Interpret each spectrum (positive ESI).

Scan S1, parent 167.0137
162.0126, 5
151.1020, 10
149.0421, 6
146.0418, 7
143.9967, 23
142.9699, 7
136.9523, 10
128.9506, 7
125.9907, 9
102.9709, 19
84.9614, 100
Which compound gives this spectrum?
Likely inorganic or metal-containing ion. Estimated probability 0.80. Elutes at 650 s.

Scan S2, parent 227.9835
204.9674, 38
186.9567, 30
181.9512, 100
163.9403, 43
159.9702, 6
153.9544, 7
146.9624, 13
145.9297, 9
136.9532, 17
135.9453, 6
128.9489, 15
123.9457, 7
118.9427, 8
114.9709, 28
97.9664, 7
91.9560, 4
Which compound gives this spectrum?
Likely inorganic or metal-containing ion. Estimated probability 0.80. Elutes at 637 s.

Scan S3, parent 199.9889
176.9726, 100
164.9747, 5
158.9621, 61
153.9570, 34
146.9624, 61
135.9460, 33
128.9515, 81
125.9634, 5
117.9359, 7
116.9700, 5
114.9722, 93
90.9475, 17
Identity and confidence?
Likely inorganic or metal-containing ion. Estimated probability 0.80. Elutes at 626 s.

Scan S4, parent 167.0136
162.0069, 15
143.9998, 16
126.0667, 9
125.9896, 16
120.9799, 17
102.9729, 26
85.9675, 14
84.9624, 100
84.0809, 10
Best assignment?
Likely inorganic or metal-containing ion. Estimated probability 0.80. Elutes at 652 s.

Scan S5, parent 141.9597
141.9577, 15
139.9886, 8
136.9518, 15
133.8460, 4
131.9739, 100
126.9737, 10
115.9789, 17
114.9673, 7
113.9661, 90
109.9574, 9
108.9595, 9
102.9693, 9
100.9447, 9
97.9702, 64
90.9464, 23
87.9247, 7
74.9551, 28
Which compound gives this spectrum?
Likely inorganic or metal-containing ion. Estimated probability 0.80. Elutes at 627 s.

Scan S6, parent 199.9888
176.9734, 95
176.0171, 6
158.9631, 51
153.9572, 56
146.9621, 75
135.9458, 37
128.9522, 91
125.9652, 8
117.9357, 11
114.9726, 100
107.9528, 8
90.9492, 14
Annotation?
Likely inorganic or metal-containing ion. Estimated probability 0.80. Elutes at 628 s.

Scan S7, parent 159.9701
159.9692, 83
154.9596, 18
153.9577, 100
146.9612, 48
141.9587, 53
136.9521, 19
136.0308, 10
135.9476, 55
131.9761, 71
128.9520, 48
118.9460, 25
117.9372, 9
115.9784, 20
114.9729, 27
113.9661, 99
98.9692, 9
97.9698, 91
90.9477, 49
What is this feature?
Likely inorganic or metal-containing ion. Estimated probability 0.80. Elutes at 656 s.

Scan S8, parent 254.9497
254.9463, 24
253.1529, 8
236.9393, 10 [C7H4Cl3N2O+]
231.9330, 34
231.8635, 8
231.0315, 8
213.9240, 100 [C5H3Cl3NO2+]
212.9297, 11
204.9463, 14
204.9299, 12
203.9396, 24
177.9129, 8
175.0073, 8
169.9326, 33 [C4H3Cl3N+]
168.9344, 12
133.0887, 11
131.0725, 10
115.0768, 15
Identity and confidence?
Tentative composition C7H6Cl3N2O2+. Estimated probability 0.61. Elutes at 632 s.

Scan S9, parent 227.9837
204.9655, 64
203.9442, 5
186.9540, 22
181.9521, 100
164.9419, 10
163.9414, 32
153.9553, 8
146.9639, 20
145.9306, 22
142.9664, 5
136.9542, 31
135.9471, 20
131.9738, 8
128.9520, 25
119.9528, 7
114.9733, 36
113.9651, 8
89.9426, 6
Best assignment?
Likely inorganic or metal-containing ion. Estimated probability 0.80. Elutes at 635 s.

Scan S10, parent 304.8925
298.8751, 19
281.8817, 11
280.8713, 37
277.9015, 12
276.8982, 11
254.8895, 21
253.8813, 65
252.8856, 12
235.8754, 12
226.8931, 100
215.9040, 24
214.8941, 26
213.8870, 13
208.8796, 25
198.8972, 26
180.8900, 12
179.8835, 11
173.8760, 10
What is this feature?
Likely inorganic or metal-containing ion. Estimated probability 0.80. Elutes at 632 s.

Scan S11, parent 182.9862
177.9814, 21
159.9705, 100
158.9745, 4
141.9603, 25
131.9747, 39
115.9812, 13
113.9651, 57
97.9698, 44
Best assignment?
Likely inorganic or metal-containing ion. Estimated probability 0.80. Elutes at 659 s.

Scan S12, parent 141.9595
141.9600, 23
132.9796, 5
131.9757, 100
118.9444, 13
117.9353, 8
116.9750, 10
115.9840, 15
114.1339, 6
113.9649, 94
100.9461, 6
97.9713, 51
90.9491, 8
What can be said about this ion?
Likely inorganic or metal-containing ion. Estimated probability 0.80. Elutes at 628 s.

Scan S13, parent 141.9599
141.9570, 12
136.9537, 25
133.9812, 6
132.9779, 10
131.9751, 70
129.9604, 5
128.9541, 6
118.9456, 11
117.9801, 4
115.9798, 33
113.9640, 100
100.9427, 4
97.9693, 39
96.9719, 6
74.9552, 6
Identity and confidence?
Likely inorganic or metal-containing ion. Estimated probability 0.80. Elutes at 659 s.

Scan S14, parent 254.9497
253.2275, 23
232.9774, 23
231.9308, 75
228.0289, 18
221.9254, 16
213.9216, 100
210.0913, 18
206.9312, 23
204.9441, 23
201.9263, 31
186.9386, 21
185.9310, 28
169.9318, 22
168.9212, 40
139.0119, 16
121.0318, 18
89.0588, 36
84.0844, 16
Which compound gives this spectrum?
Likely inorganic or metal-containing ion. Estimated probability 0.65. Elutes at 631 s.

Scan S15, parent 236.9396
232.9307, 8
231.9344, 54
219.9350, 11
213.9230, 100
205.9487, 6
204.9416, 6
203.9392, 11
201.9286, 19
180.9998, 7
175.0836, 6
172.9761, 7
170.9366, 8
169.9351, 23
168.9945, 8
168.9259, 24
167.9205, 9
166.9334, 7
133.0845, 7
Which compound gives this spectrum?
Likely inorganic or metal-containing ion. Estimated probability 0.80. Elutes at 637 s.

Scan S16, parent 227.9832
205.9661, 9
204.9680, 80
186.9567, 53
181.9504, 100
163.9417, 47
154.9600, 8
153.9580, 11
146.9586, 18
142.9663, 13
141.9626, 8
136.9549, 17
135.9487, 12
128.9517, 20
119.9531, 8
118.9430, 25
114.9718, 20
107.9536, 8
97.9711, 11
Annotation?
Likely inorganic or metal-containing ion. Estimated probability 0.80. Elutes at 638 s.

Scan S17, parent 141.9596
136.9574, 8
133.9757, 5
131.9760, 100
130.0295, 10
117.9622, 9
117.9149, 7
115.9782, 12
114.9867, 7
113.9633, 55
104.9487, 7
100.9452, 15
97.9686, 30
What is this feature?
Likely inorganic or metal-containing ion. Estimated probability 0.80. Elutes at 627 s.

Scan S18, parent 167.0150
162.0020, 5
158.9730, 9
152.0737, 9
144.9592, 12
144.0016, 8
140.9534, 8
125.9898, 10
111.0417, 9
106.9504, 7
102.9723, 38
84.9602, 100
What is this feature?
Likely inorganic or metal-containing ion. Estimated probability 0.80. Elutes at 645 s.

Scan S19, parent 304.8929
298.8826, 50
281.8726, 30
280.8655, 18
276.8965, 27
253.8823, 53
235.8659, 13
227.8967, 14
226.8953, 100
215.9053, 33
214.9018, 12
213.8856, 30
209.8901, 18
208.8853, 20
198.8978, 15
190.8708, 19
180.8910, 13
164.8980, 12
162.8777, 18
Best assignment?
Likely inorganic or metal-containing ion. Estimated probability 0.80. Elutes at 629 s.

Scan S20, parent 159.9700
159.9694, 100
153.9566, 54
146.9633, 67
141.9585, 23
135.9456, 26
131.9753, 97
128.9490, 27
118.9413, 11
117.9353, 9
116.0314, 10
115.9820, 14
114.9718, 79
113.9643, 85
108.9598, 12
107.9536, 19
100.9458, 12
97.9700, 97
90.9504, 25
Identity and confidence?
Likely inorganic or metal-containing ion. Estimated probability 0.80. Elutes at 657 s.

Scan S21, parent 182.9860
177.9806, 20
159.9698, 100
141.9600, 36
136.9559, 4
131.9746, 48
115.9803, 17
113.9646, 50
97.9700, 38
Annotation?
Likely inorganic or metal-containing ion. Estimated probability 0.80. Elutes at 658 s.

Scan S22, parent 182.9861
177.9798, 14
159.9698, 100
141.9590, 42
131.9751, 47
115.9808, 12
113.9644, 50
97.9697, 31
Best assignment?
Likely inorganic or metal-containing ion. Estimated probability 0.80. Elutes at 657 s.

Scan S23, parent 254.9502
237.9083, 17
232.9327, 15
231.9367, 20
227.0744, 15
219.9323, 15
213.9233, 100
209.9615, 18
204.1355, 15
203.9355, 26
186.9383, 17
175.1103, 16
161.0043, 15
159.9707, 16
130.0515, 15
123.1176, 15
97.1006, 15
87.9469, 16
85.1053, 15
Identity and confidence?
Likely inorganic or metal-containing ion. Estimated probability 0.65. Elutes at 628 s.

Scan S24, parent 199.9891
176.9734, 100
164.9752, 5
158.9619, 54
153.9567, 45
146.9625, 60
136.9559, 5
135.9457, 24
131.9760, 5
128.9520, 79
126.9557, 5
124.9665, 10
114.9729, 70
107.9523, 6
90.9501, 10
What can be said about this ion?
Likely inorganic or metal-containing ion. Estimated probability 0.80. Elutes at 627 s.

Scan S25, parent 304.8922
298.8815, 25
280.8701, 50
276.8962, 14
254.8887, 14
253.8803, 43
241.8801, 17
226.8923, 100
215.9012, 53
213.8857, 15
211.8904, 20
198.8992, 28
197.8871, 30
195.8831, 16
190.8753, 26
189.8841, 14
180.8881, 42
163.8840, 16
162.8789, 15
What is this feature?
Likely inorganic or metal-containing ion. Estimated probability 0.65. Elutes at 631 s.

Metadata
Species: Homo sapiens
MS platform: maXis
Preparation in this study: Fecal extracts analysed by untargeted LC-MS/MS on a Bruker maXis qTOF mass spectrometer.
Study design: Fecal samples from American Gut participants were profiled by untargeted LC-MS/MS to demonstrate feature-based molecular networking. Participants are grouped by how many types of plants they eat per week, and other lifestyle factors are recorded.
Method: maXis qTOF LC-MS/MS
Plant types per week: fewer than 5
Material: feces
Data set: Feature-Based Molecular Networking Workshop - American Gut subset with metadata for plant consumption
